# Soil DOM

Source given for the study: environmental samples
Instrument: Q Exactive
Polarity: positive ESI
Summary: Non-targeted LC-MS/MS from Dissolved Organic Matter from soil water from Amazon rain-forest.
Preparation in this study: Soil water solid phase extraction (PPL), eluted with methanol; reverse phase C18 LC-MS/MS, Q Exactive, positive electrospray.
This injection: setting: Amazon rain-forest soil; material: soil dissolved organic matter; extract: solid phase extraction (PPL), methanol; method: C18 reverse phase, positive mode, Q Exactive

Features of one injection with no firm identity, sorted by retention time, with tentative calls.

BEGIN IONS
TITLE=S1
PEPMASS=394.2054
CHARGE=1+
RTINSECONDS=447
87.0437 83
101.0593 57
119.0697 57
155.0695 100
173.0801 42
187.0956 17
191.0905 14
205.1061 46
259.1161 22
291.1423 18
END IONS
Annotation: By mass alone: 173.0801 C8H13O4+, 155.0695 C8H11O3+, 119.0697 C5H11O3+, 101.0593 C5H9O2+, 87.0437 C4H7O2+.

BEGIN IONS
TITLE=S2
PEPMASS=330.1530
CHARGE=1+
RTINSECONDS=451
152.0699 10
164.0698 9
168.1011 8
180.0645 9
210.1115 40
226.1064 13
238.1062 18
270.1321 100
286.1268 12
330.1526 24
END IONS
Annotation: By mass alone: 152.0699 C8H10NO2+.

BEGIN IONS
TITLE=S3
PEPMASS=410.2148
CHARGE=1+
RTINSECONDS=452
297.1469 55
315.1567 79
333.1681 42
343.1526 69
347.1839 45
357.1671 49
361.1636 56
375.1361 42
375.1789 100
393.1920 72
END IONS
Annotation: Unknown.

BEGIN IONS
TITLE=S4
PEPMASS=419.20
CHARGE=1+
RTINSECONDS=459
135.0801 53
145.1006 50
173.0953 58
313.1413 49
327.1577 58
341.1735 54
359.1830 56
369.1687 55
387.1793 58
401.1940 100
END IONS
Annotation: By mass alone: 145.1006 C11H13+, 135.0801 C9H11O+.

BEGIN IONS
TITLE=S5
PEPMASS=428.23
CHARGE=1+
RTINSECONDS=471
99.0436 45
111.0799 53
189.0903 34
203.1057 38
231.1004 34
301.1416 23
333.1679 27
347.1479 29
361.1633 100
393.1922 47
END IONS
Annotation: By mass alone: 111.0799 C7H11O+, 99.0436 C5H7O2+.

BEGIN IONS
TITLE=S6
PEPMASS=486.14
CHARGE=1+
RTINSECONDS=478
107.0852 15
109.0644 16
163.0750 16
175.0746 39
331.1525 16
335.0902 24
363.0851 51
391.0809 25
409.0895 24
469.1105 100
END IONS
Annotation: By mass alone: 109.0644 C7H9O+, 107.0852 C8H11+.

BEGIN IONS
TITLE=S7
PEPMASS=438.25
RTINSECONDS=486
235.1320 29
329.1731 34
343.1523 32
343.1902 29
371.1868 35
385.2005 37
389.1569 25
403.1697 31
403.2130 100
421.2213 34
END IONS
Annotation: Unassigned.

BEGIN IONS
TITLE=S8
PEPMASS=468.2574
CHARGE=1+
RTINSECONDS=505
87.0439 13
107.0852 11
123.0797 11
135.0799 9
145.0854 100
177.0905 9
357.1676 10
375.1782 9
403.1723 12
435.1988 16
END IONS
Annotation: By mass alone: 145.0854 C7H13O3+, 135.0799 C9H11O+, 123.0797 C8H11O+, 107.0852 C8H11+, 87.0439 C4H7O2+.

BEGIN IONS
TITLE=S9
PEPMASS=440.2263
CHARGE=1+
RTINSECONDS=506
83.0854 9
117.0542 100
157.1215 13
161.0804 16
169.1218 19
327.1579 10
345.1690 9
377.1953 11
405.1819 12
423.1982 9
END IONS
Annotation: By mass alone: 169.1218 C10H17O2+, 161.0804 C7H13O4+, 157.1215 C9H17O2+, 117.0542 C5H9O3+, 83.0854 C6H11+.

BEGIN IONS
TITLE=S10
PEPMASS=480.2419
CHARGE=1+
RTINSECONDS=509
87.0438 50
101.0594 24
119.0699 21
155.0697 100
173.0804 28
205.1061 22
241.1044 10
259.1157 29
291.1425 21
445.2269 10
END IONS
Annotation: By mass alone: 173.0804 C8H13O4+, 155.0697 C8H11O3+, 119.0699 C5H11O3+, 101.0594 C5H9O2+, 87.0438 C4H7O2+.

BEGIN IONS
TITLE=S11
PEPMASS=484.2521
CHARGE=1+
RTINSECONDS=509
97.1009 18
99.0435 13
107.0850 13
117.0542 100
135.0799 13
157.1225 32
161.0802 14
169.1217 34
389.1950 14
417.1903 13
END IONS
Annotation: By mass alone: 169.1217 C10H17O2+, 161.0802 C7H13O4+, 135.0799 C9H11O+, 117.0542 C5H9O3+, 107.0850 C8H11+, 99.0435 C5H7O2+, 97.1009 C7H13+.

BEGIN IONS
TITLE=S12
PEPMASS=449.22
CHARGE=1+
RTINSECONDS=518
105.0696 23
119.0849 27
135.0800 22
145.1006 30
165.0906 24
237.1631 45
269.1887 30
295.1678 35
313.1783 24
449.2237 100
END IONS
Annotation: By mass alone: 165.0906 C10H13O2+, 145.1006 C11H13+, 135.0800 C9H11O+, 119.0849 C9H11+, 105.0696 C8H9+.

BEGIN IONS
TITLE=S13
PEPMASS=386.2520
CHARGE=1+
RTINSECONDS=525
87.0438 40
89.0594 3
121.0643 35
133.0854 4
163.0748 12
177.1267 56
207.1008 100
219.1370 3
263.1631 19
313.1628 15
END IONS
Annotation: By mass alone: 121.0643 C8H9O+, 87.0438 C4H7O2+.

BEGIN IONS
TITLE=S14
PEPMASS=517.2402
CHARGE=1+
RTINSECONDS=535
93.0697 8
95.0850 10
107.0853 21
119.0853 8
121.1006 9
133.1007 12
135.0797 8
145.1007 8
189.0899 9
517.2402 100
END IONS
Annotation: By mass alone: 145.1007 C11H13+, 135.0797 C9H11O+, 133.1007 C10H13+, 121.1006 C9H13+, 119.0853 C9H11+, 107.0853 C8H11+, 95.0850 C7H11+, 93.0697 C7H9+.

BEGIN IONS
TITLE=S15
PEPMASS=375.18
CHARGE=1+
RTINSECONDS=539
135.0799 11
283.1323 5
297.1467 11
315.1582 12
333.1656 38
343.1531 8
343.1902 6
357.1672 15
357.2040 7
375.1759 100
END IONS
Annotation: By mass alone: 135.0799 C9H11O+.
